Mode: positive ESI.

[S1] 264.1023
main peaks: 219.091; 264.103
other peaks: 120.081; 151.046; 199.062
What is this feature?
Composition C17H14NO2+; not identified further. A better scan would help confirm this. Eluted at 4.1 min.

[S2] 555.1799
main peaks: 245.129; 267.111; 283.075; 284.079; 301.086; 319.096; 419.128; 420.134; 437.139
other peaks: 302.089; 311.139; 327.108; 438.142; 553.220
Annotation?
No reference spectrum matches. Ranked ion formulas (unconfirmed): C24H31N2O13+ (score 0.13, explains 91%). Eluted at 4.5 min.

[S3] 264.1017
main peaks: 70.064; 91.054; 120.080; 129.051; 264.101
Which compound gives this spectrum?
Ion formula probably C17H14NO2+. Eluted at 4.4 min.

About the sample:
Source: Burkholderia
Mass spectrometer: impact
Medium: LB
Extract: ethyl acetate
Time: 24 h
Title: Burkholderia trimethoprim LB
